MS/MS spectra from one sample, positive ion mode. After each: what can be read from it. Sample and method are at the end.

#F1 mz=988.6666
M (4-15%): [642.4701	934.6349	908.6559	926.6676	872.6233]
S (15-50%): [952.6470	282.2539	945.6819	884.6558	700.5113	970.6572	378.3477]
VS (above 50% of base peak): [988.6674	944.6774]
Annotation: Neutral losses: H2O to 970.6572, 2 H2O to 952.6470, CO2 to 944.6774, 3 H2O to 934.6349. Formula: undetermined. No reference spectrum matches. It comes off at 5.3 min.

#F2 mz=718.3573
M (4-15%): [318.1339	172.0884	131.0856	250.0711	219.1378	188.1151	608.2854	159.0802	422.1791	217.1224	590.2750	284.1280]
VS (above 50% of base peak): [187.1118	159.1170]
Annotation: Low-mass fragments fit 159.1170 C12H15+, 131.0856 C10H11+. Formula candidates: C41H52NO10+ (score 0.16, explains 96%). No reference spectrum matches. It comes off at 5.4 min.

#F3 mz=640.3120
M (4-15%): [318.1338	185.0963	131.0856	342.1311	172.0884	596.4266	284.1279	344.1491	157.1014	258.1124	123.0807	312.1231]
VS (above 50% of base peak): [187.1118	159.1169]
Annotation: Low-mass fragments fit 159.1169 C12H15+, 157.1014 C12H13+, 131.0856 C10H11+, 123.0807 C8H11O+. Formula candidates: C35H46NO10+ (score 0.46, explains 92%). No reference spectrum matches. It comes off at 5.4 min.

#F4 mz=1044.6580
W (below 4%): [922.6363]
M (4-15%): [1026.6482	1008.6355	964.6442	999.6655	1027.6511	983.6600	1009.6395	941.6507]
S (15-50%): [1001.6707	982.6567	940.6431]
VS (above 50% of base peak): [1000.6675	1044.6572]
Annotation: [M+H]+ of C53H93N3O17; a weak lead is Neocopiamycin A, CC(CCCC=CCCCNC(=N)N)CC(C)C1OC(=O)C=CC(C)C(O)CC(O)C(C)C(O)CCC(C)C(O)CC2(O)OC(CC(OC(=O)CC(=O)O)CC(O)CC(O)C(C)C(O)C=CC1C)CC(O)C2O or something close to it. It comes off at 5.4 min.
Chance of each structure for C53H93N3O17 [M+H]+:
- Neocopiamycin A, CC(CCCC=CCCCNC(=N)N)CC(C)C1OC(=O)C=CC(C)C(O)CC(O)C(C)C(O)CCC(C)C(O)CC2(O)OC(CC(OC(=O)CC(=O)O)CC(O)CC(O)C(C)C(O)C=CC1C)CC(O)C2O: 0.45
- CNC(=N)NCCCC=CCCCC(C)CC(C)C1CC=CC(O)C(C)C(O)CC(O)CC(OC(=O)CC(=O)O)CC2CC(O)C(O)C(O)(CC(O)C(C)CCC(O)C(C)C(O)CC(O)C(C)C=CC(=O)O1)O2 (in silico): 0.03
- other: 0.52
Assigned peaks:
- 1044.6572 precursor
- 1026.6482 C53H92N3O16+ (loss of H2O)
- 1008.6355 C53H90N3O15+ (loss of 2 H2O)
- 1000.6675 C52H94N3O15+ (loss of CO2)
- 982.6567 C52H92N3O14+ (loss of CH2O3)
- 964.6442 C52H90N3O13+ (loss of CH4O4)

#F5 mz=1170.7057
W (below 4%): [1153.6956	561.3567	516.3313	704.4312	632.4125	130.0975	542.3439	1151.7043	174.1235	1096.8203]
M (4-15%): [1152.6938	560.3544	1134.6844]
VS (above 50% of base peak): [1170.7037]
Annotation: Neutral losses: H2O to 1152.6938, 2 H2O to 1134.6844. Low-mass fragments fit 174.1235 C7H16N3O2+. Formula: undetermined. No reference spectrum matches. It comes off at 5.4 min.

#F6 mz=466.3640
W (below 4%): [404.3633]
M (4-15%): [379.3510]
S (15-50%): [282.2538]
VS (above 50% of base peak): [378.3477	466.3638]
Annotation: Formula candidates: C26H48N3O4+ (score 0.35, explains 79%). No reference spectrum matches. It comes off at 5.4 min.

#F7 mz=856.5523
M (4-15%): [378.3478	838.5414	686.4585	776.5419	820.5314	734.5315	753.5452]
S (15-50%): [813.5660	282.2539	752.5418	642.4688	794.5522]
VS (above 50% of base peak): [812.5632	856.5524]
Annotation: Neutral losses: H2O to 838.5414, CO2 to 812.5632. Formula: undetermined. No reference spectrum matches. It comes off at 5.4 min.

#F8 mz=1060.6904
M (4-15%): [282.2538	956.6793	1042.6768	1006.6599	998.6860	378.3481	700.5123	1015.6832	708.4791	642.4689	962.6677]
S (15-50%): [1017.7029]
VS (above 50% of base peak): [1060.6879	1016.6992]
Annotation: Neutral losses: H2O to 1042.6768, CO2 to 1016.6992, 3 H2O to 1006.6599. Formula: undetermined. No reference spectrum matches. It comes off at 5.4 min.

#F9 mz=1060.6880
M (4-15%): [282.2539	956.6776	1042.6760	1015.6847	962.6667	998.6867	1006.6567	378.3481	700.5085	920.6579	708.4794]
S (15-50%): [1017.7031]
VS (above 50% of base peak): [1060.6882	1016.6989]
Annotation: Neutral losses: H2O to 1042.6760, CO2 to 1016.6989, 3 H2O to 1006.6567. Formula: undetermined. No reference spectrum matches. It comes off at 5.4 min.

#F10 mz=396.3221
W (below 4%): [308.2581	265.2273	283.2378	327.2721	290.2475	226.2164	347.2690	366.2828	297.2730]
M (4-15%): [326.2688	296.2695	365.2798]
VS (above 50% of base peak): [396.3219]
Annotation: Likely formula C22H41N3O3 ([M+H]+, ion C22H42N3O3+). It comes off at 5.4 min.
Assigned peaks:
- 396.3219 precursor
- 365.2798 C21H37N2O3+ (loss of CH5N)
- 347.2690 C21H35N2O2+ (loss of CH7NO)
- 326.2688 C19H36NO3+ (loss of C3H6N2)
- 308.2581 C19H34NO2+ (loss of C3H8N2O)
- 296.2695 C17H34N3O+ (loss of C5H8O2)
- 290.2475 C19H32NO+ (loss of C3H10N2O2)
- 283.2378 C16H31N2O2+ (loss of C6H11NO)
- 265.2273 C16H29N2O+ (loss of C6H13NO2)
- 226.2164 C14H28NO+ (loss of C8H14N2O2)

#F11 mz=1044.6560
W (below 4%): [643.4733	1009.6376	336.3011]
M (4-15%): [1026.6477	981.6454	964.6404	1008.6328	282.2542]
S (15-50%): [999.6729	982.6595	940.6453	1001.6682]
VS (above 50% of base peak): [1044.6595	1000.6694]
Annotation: [M+H]+ of C53H93N3O17; a weak lead is Neocopiamycin A, CC(CCCC=CCCCNC(=N)N)CC(C)C1OC(=O)C=CC(C)C(O)CC(O)C(C)C(O)CCC(C)C(O)CC2(O)OC(CC(OC(=O)CC(=O)O)CC(O)CC(O)C(C)C(O)C=CC1C)CC(O)C2O or something close to it. It comes off at 5.5 min.
Chance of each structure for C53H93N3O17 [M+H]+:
- Neocopiamycin A, CC(CCCC=CCCCNC(=N)N)CC(C)C1OC(=O)C=CC(C)C(O)CC(O)C(C)C(O)CCC(C)C(O)CC2(O)OC(CC(OC(=O)CC(=O)O)CC(O)CC(O)C(C)C(O)C=CC1C)CC(O)C2O: 0.51
- other: 0.49
Assigned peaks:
- 1044.6595 precursor
- 1026.6477 C53H92N3O16+ (loss of H2O)
- 1008.6328 C53H90N3O15+ (loss of 2 H2O)
- 1000.6694 C52H94N3O15+ (loss of CO2)
- 982.6595 C52H92N3O14+ (loss of CH2O3)
- 940.6453 C50H90N3O13+ (loss of C3H4O4)
- 643.4733 C31H67N2O11+
- 336.3011 C20H38N3O+
- 282.2542 C16H32N3O+

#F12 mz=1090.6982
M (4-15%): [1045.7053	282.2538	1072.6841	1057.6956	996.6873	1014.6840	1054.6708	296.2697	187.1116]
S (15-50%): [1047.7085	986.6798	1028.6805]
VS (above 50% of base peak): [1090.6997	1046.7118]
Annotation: Likely formula C55H99N3O18 ([M+H]+, ion C55H100N3O18+). It comes off at 5.5 min.
Chance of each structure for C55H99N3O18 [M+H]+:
- Polaramycin A, CC1=CCCC(C)C(O)CC(O)C(C)C(O)CCC(C)C(O)CC2(O)OC(CC(OC(=O)CC(=O)O)CC(O)CC(O)CC(O)C(C)C(O)C=CC(C)C(C(C)CCCCCCCCN=C(N)N)OC1=O)CC(O)C2O: 0.38
- other: 0.62
Assigned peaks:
- 1090.6997 precursor
- 1072.6841 C55H98N3O17+ (loss of H2O)
- 1046.7118 C54H100N3O16+ (loss of CO2)
- 1045.7053 C54H99N3O16+•
- 1014.6840 C53H96N3O15+ (loss of C2H4O3)
- 996.6873 C51H98NO17+ (loss of C4H2N2O)
- 986.6798 C53H96NO15+ (loss of C2H4N2O3)
- 296.2697 C17H34N3O+
- 282.2538 C16H32N3O+
- 187.1116 C13H15O+

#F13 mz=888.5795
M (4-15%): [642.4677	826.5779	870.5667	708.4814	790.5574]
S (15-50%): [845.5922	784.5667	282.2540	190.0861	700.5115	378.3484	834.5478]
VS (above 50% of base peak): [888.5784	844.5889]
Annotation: Neutral losses: CO2 to 844.5889, 3 H2O to 834.5478. Formula: undetermined. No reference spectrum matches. It comes off at 5.5 min.

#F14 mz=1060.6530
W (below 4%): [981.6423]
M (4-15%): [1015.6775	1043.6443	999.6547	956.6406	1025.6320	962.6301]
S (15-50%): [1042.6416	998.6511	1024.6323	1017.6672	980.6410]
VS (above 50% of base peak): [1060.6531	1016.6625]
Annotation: Neutral losses: H2O to 1042.6416, 2 H2O to 1024.6323, CO2 to 1016.6625. Formula: undetermined. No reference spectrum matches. It comes off at 5.5 min.

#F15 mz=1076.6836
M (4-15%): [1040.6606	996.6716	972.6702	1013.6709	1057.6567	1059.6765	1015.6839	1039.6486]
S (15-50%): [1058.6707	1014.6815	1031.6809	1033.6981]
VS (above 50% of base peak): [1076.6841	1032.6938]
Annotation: Best ion formula, uncertain: C54H98N3O18+. It comes off at 5.5 min.
Assigned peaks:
- 1076.6841 precursor
- 1058.6707 C54H96N3O17+ (loss of H2O)
- 1040.6606 C54H94N3O16+ (loss of 2 H2O)
- 1032.6938 C53H98N3O16+ (loss of CO2)
- 1031.6809 C53H97N3O16+•
- 1014.6815 C53H96N3O15+ (loss of CH2O3)
- 996.6716 C53H94N3O14+ (loss of CH4O4)
- 972.6702 C51H94N3O14+ (loss of C3H4O4)

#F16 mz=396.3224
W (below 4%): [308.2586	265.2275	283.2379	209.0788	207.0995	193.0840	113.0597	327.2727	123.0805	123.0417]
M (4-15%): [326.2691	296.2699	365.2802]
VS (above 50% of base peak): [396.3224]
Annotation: Likely formula C22H41N3O3 ([M+H]+, ion C22H42N3O3+). It comes off at 5.5 min.
Assigned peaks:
- 396.3224 precursor
- 365.2802 C21H37N2O3+ (loss of CH5N)
- 326.2691 C19H36NO3+ (loss of C3H6N2)
- 308.2586 C19H34NO2+ (loss of C3H8N2O)
- 296.2699 C17H34N3O+ (loss of C5H8O2)
- 283.2379 C16H31N2O2+ (loss of C6H11NO)
- 265.2275 C16H29N2O+ (loss of C6H13NO2)
- 123.0805 C8H11O+
- 123.0417 C5H5N3O+•
- 113.0597 C6H9O2+

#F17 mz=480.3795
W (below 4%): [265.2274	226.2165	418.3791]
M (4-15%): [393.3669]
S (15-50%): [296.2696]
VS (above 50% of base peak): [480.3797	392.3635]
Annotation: Best ion formula, uncertain: C27H50N3O4+. It comes off at 5.5 min.
Assigned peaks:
- 480.3797 precursor
- 392.3635 C24H46N3O+ (loss of C3H4O3)
- 296.2696 C17H34N3O+ (loss of C10H16O3)
- 265.2274 C16H29N2O+

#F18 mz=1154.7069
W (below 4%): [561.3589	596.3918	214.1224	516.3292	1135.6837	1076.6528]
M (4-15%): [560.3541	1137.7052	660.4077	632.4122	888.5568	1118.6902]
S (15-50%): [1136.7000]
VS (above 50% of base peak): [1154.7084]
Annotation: Neutral losses: H2O to 1136.7000, 2 H2O to 1118.6902. Formula: undetermined. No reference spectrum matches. It comes off at 5.5 min.

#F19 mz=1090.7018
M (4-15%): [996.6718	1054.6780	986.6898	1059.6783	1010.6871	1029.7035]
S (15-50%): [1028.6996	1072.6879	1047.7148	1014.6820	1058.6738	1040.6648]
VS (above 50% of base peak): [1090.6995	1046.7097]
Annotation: Likely formula C55H99N3O18 ([M+H]+, ion C55H100N3O18+). It comes off at 5.5 min.
Assigned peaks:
- 1090.6995 precursor
- 1072.6879 C55H98N3O17+ (loss of H2O)
- 1058.6738 C54H96N3O17+ (loss of CH4O)
- 1054.6780 C55H96N3O16+ (loss of 2 H2O)
- 1046.7097 C54H100N3O16+ (loss of CO2)
- 1040.6648 C54H94N3O16+ (loss of CH6O2)
- 1028.6996 C54H98N3O15+ (loss of CH2O3)
- 1014.6820 C53H96N3O15+ (loss of C2H4O3)
- 1010.6871 C54H96N3O14+ (loss of CH4O4)
- 996.6718 C53H94N3O14+ (loss of C2H6O4)
- 986.6898 C52H96N3O14+ (loss of C3H4O4)

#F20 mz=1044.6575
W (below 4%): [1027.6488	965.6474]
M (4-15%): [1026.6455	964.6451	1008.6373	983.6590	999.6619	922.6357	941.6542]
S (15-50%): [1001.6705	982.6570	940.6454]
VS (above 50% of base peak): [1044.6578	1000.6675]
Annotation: [M+H]+ of C53H93N3O17; a weak lead is Neocopiamycin A, CC(CCCC=CCCCNC(=N)N)CC(C)C1OC(=O)C=CC(C)C(O)CC(O)C(C)C(O)CCC(C)C(O)CC2(O)OC(CC(OC(=O)CC(=O)O)CC(O)CC(O)C(C)C(O)C=CC1C)CC(O)C2O or something close to it. Likely class: Macrolides and analogues. It comes off at 5.6 min.
Chance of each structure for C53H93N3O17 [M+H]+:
- Neocopiamycin A, CC(CCCC=CCCCNC(=N)N)CC(C)C1OC(=O)C=CC(C)C(O)CC(O)C(C)C(O)CCC(C)C(O)CC2(O)OC(CC(OC(=O)CC(=O)O)CC(O)CC(O)C(C)C(O)C=CC1C)CC(O)C2O: 0.45
- CNC(=N)NCCCC=CCCCC(C)CC(C)C1CC=CC(O)C(C)C(O)CC(O)CC(OC(=O)CC(=O)O)CC2CC(O)C(O)C(O)(CC(O)C(C)CCC(O)C(C)C(O)CC(O)C(C)C=CC(=O)O1)O2 (in silico): 0.03
- other: 0.52
Assigned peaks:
- 1044.6578 precursor
- 1026.6455 C53H92N3O16+ (loss of H2O)
- 1008.6373 C53H90N3O15+ (loss of 2 H2O)
- 1000.6675 C52H94N3O15+ (loss of CO2)
- 982.6570 C52H92N3O14+ (loss of CH2O3)
- 964.6451 C52H90N3O13+ (loss of CH4O4)
- 940.6454 C50H90N3O13+ (loss of C3H4O4)
- 922.6357 C50H88N3O12+ (loss of C3H6O5)

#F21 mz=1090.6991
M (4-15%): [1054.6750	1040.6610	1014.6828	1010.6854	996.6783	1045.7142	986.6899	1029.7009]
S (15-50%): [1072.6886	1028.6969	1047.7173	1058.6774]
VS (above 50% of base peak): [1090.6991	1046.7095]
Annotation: Likely formula C55H99N3O18 ([M+H]+, ion C55H100N3O18+). It comes off at 5.6 min.
Assigned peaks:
- 1090.6991 precursor
- 1072.6886 C55H98N3O17+ (loss of H2O)
- 1058.6774 C54H96N3O17+ (loss of CH4O)
- 1054.6750 C55H96N3O16+ (loss of 2 H2O)
- 1046.7095 C54H100N3O16+ (loss of CO2)
- 1040.6610 C54H94N3O16+ (loss of CH6O2)
- 1028.6969 C54H98N3O15+ (loss of CH2O3)
- 1014.6828 C53H96N3O15+ (loss of C2H4O3)
- 1010.6854 C54H96N3O14+ (loss of CH4O4)
- 986.6899 C52H96N3O14+ (loss of C3H4O4)

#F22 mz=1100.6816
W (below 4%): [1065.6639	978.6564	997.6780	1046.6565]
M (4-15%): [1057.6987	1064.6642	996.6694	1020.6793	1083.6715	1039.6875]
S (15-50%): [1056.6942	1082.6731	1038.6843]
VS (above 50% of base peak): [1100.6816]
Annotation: Neutral losses: H2O to 1082.6731, 2 H2O to 1064.6642, CO2 to 1056.6942. Formula: undetermined. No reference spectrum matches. It comes off at 5.6 min.

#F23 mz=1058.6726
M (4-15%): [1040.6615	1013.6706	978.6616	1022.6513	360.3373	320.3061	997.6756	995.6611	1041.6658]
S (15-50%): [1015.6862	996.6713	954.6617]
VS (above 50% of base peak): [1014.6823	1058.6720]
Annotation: [M+H]+ of C54H95N3O17; probably Niphithricin A, Copiamycin, CNC(=N)NCCCC=CCCCC(C)CC(C)C1OC(=O)C=CC(C)C(O)CC(O)C(C)C(O)CCC(C)C(O)CC2(O)OC(CC(OC(=O)CC(=O)O)CC(O)CC(O)C(C)C(O)C=CC1C)CC(O)C2O or a near isomer. Likely class: Macrolides and analogues. It comes off at 5.6 min.
Chance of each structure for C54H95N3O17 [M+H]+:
- Niphithricin A, Copiamycin, CNC(=N)NCCCC=CCCCC(C)CC(C)C1OC(=O)C=CC(C)C(O)CC(O)C(C)C(O)CCC(C)C(O)CC2(O)OC(CC(OC(=O)CC(=O)O)CC(O)CC(O)C(C)C(O)C=CC1C)CC(O)C2O: 0.36
- other: 0.64
Assigned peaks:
- 1058.6720 precursor
- 1040.6615 C54H94N3O16+ (loss of H2O)
- 1022.6513 C54H92N3O15+ (loss of 2 H2O)
- 1014.6823 C53H96N3O15+ (loss of CO2)
- 1013.6706 C53H95N3O15+•
- 996.6713 C53H94N3O14+ (loss of CH2O3)
- 978.6616 C53H92N3O13+ (loss of CH4O4)
- 954.6617 C51H92N3O13+ (loss of C3H4O4)
- 360.3373 C23H42N3+
- 320.3061 C20H38N3+

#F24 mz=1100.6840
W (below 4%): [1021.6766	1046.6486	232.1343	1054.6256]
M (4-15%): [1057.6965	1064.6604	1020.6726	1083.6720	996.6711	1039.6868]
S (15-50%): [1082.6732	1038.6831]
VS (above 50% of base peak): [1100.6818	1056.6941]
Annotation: Neutral losses: H2O to 1082.6732, 2 H2O to 1064.6604, CO2 to 1056.6941. Formula: undetermined. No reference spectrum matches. It comes off at 5.6 min.

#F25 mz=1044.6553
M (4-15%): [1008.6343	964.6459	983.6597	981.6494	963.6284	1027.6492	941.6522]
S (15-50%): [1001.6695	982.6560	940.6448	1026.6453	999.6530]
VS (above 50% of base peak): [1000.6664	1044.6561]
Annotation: [M+H]+ of C53H93N3O17; a weak lead is Neocopiamycin A, CC(CCCC=CCCCNC(=N)N)CC(C)C1OC(=O)C=CC(C)C(O)CC(O)C(C)C(O)CCC(C)C(O)CC2(O)OC(CC(OC(=O)CC(=O)O)CC(O)CC(O)C(C)C(O)C=CC1C)CC(O)C2O or something close to it. It comes off at 5.6 min.
Chance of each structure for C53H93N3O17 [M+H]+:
- Neocopiamycin A, CC(CCCC=CCCCNC(=N)N)CC(C)C1OC(=O)C=CC(C)C(O)CC(O)C(C)C(O)CCC(C)C(O)CC2(O)OC(CC(OC(=O)CC(=O)O)CC(O)CC(O)C(C)C(O)C=CC1C)CC(O)C2O: 0.45
- CNC(=N)NCCCC=CCCCC(C)CC(C)C1CC=CC(O)C(C)C(O)CC(O)CC(OC(=O)CC(=O)O)CC2CC(O)C(O)C(O)(CC(O)C(C)CCC(O)C(C)C(O)CC(O)C(C)C=CC(=O)O1)O2 (in silico): 0.03
- other: 0.52
Assigned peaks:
- 1044.6561 precursor
- 1026.6453 C53H92N3O16+ (loss of H2O)
- 1008.6343 C53H90N3O15+ (loss of 2 H2O)
- 1000.6664 C52H94N3O15+ (loss of CO2)
- 982.6560 C52H92N3O14+ (loss of CH2O3)
- 964.6459 C52H90N3O13+ (loss of CH4O4)
- 963.6284 C50H91O17+ (loss of C3H3N3)
- 940.6448 C50H90N3O13+ (loss of C3H4O4)

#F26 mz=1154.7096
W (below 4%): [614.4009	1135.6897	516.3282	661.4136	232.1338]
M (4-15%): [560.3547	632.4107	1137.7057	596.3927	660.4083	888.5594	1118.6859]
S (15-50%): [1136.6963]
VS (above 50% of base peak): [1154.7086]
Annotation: Best ion formula, uncertain: C63H100N3O16+. It comes off at 5.6 min.
Assigned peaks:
- 1154.7086 precursor
- 1137.7057 C63H99N3O15+•
- 1136.6963 C63H98N3O15+ (loss of H2O)
- 1135.6897 C63H97N3O15+•
- 1118.6859 C63H96N3O14+ (loss of 2 H2O)
- 232.1338 C14H18NO2+

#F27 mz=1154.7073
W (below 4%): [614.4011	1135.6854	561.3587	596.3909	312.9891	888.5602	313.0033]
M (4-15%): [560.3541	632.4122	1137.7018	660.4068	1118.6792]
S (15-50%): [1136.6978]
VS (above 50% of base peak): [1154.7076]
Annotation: Best ion formula, uncertain: C63H100N3O16+. It comes off at 5.6 min.

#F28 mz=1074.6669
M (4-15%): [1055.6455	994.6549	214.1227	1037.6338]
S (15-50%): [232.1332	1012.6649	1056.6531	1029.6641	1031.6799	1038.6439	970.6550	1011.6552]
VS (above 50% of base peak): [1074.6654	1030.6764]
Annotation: Best ion formula, uncertain: C54H96N3O18+. It comes off at 5.6 min.
Assigned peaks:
- 1074.6654 precursor
- 1056.6531 C54H94N3O17+ (loss of H2O)
- 1055.6455 C54H93N3O17+•
- 1038.6439 C54H92N3O16+ (loss of 2 H2O)
- 1030.6764 C53H96N3O16+ (loss of CO2)
- 1012.6649 C53H94N3O15+ (loss of CH2O3)
- 994.6549 C53H92N3O14+ (loss of CH4O4)
- 970.6550 C51H92N3O14+ (loss of C3H4O4)
- 232.1332 C14H18NO2+
- 214.1227 C14H16NO+

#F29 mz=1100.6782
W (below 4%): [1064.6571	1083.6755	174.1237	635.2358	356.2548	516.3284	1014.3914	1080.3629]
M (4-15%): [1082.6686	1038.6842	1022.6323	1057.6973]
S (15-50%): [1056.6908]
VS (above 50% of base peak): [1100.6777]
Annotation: Neutral losses: H2O to 1082.6686, 2 H2O to 1064.6571, CO2 to 1056.6908, C6H6 to 1022.6323. Formula: undetermined. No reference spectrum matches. It comes off at 5.6 min.

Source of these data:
Species: Streptomyces sp.
Mass spectrometer: Q Exactive
Time: 14 days
Medium: ISP-2 agar
Extract: methanol
Method: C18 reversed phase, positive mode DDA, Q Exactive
Material: culture extract
Project: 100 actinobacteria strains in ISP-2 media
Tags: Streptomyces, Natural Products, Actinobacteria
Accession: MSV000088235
